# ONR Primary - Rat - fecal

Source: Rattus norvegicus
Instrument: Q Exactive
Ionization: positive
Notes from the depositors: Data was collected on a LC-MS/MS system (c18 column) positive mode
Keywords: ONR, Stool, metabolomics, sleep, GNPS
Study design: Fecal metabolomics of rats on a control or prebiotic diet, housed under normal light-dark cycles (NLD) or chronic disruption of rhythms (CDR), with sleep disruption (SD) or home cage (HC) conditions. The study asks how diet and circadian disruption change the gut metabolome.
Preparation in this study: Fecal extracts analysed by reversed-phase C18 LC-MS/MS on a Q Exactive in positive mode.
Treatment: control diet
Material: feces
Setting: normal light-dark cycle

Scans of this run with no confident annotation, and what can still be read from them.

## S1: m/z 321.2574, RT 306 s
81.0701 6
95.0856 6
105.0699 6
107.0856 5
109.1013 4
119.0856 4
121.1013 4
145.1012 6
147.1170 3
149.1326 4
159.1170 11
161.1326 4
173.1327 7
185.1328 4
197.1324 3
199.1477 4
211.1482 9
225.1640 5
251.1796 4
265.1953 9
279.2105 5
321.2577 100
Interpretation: Best ion formula, uncertain: C24H33+. A better scan would help confirm this. Estimated probability 0.85.
Possible structures for C24H36O2 [M+H-2H2O]+ (probability): CC12CCC(O)CC1=CC(O)C1C2CCC2(C)C(C3=CCCC3)CCC12 (26%); CC#CC(C)(O)C1CCC2C3CC=C4CC(O)CCC4(C)C3CCC21C (5%); CC12CCC(C3=CCCC3)CC1=CC(O)C1C2CCC2(C)C(O)CCC12 (5%); C=CCC1(O)CC2C3CC=C4CC(O)CCC4(C)C3CCC2(C)C1=CC (3%); none of these (61%)
Peak assignments: 321.2577: C24H33+ precursor; 279.2105: C21H27+ loss of C3H6; 265.1953: C20H25+ loss of C4H8; 251.1796: C19H23+ loss of C5H10; 225.1640: C17H21+ loss of C7H12; 211.1482: C16H19+; 199.1477: C15H19+; 197.1324: C15H17+; 185.1328: C14H17+; 173.1327: C13H17+; 161.1326: C12H17+; 159.1170: C12H15+; 149.1326: C11H17+; 147.1170: C11H15+; 145.1012: C11H13+; 121.1013: C9H13+; 119.0856: C9H11+; 109.1013: C8H13+; 107.0856: C8H11+; 105.0699: C8H9+; 95.0856: C7H11+; 81.0701: C6H9+

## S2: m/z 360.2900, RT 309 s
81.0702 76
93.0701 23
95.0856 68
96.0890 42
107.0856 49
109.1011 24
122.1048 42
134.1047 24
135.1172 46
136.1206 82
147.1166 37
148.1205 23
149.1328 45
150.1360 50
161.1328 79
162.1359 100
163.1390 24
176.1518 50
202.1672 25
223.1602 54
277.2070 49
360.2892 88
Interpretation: Fragments with one fitting formula: 161.1328 C12H17+, 149.1328 C11H17+, 147.1166 C11H15+, 135.1172 C10H15+, 109.1011 C8H13+, 107.0856 C8H11+, 95.0856 C7H11+, 93.0701 C7H9+, 81.0702 C6H9+.

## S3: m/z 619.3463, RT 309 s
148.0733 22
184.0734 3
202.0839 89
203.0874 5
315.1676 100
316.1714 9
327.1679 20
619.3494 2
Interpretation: Likely Stercobilinogen, CCC1C(=O)NC(Cc2[nH]c(Cc3[nH]c(CC4NC(=O)C(C)C4CC)c(C)c3CCC(=O)O)c(CCC(=O)O)c2C)C1C (C33H48N4O6, [M+Na]+). Estimated probability 0.77.
Possible structures for C33H48N4O6 [M+Na]+ (probability): Stercobilinogen, CCC1C(=O)NC(Cc2[nH]c(Cc3[nH]c(CC4NC(=O)C(C)C4CC)c(C)c3CCC(=O)O)c(CCC(=O)O)c2C)C1C (77%); none of these (23%)
Peak assignments: 619.3494: C33H48N4NaO6+ precursor; 202.0839: C10H13NNaO2+; 148.0733: C7H11NNaO+

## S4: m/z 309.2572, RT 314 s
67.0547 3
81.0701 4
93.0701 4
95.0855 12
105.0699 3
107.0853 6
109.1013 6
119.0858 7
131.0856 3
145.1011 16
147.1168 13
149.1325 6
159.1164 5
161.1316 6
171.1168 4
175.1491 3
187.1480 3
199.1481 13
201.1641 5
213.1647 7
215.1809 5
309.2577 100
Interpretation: Composition C23H33+; not identified further. A better scan would help confirm this. Estimated probability 0.91.
Peak assignments: 309.2577: C23H33+ precursor; 213.1647: C16H21+ loss of C7H12; 201.1641: C15H21+; 199.1481: C15H19+; 187.1480: C14H19+; 175.1491: C13H19+; 171.1168: C13H15+; 161.1316: C12H17+; 159.1164: C12H15+; 149.1325: C11H17+; 147.1168: C11H15+; 145.1011: C11H13+; 131.0856: C10H11+; 119.0858: C9H11+; 109.1013: C8H13+; 107.0853: C8H11+; 105.0699: C8H9+; 95.0855: C7H11+; 93.0701: C7H9+; 81.0701: C6H9+; 67.0547: C5H7+

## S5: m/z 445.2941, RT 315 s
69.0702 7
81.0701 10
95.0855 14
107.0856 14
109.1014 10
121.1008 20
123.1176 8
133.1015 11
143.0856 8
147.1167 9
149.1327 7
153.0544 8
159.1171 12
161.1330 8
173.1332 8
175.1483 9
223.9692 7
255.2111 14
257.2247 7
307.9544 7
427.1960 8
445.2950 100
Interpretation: Best ion formula, uncertain: C27H41O5+. Estimated probability 0.85.
Possible structures for C27H40O5 [M+H]+ (probability): COC(=O)C(=O)CC(C)C1CCC2C3CC=C4CC(OC(C)=O)CCC4(C)C3CCC12C (10%); COC=C1CC2(C)C(=CCC3C2CCC2(C)C(C(C)OC(C)=O)CCC32)CC1OC(C)=O (3%); Chevalone D, CC(=O)C=C1OC2(C)CCC3C(C)(CCC4C(C)(C)C(OC(C)=O)CCC43C)C2CC1=O (3%); none of these (84%)
Peak assignments: 445.2950: C27H41O5+ precursor; 255.2111: C19H27+; 175.1483: C13H19+; 173.1332: C13H17+; 161.1330: C12H17+; 159.1171: C12H15+; 153.0544: C8H9O3+; 149.1327: C11H17+; 147.1167: C11H15+; 143.0856: C11H11+; 133.1015: C10H13+; 123.1176: C9H15+; 121.1008: C9H13+; 109.1014: C8H13+; 107.0856: C8H11+; 95.0855: C7H11+; 81.0701: C6H9+; 69.0702: C5H9+

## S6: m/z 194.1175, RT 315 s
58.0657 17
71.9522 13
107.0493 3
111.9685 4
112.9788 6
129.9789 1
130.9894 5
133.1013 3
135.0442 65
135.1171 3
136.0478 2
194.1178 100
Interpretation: C11H16NO2+; most likely C11H16NO2 as [M]+. No structure assigned. Estimated probability 0.81.
Possible structures for C11H16NO2 [M]+ (probability): (4-carboxyphenyl)methyl-trimethylazanium, C[N+](C)(C)Cc1ccc(C(=O)O)cc1 (48%); (3-carboxyphenyl)methyl-trimethylazanium, C[N+](C)(C)Cc1cccc(C(=O)O)c1 (3%); none of these (49%)
Peak assignments: 194.1178: C11H16NO2+ precursor; 135.1171: C10H15+ loss of CHNO2; 135.0442: C8H7O2+ loss of C3H9N; 133.1013: C10H13+ loss of CH3NO2; 107.0493: C7H7O+ loss of C4H9NO; 58.0657: C3H8N+

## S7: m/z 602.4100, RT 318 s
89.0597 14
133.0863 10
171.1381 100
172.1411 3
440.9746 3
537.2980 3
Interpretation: [M+NH4]+ of C28H56O12; best candidate, uncertain: CCCCCCCC(=O)OCCOCCOCCOCCOCCOCCOCCOCCOCCOCCO. Estimated probability 0.58.
Possible structures for C28H56O12 [M+NH4]+ (probability): CCCCCCCC(=O)OCCOCCOCCOCCOCCOCCOCCOCCOCCOCCO (58%); CCCCC(CC)C(=O)OCCOCCOCCOCCOCCOCCOCCOCCOCCOCCO (19%); none of these (23%)
Peak assignments: 171.1381: C10H19O2+; 133.0863: C6H13O3+; 89.0597: C4H9O2+

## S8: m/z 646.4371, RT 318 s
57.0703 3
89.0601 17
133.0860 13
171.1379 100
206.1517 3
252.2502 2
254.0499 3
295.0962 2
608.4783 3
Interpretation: Likely CCCCCCCC(=O)OCCOCCOCCOCCOCCOCCOCCOCCOCCOCCOCCO (C30H60O13, [M+NH4]+). Likely class: Fatty Acyls. Estimated probability 0.72.
Possible structures for C30H60O13 [M+NH4]+ (probability): CCCCCCCC(=O)OCCOCCOCCOCCOCCOCCOCCOCCOCCOCCOCCO (72%); CCCCC(CC)C(=O)OCCOCCOCCOCCOCCOCCOCCOCCOCCOCCOCCO (7%); none of these (21%)
Peak assignments: 171.1379: C10H19O2+; 133.0860: C6H13O3+; 89.0601: C4H9O2+
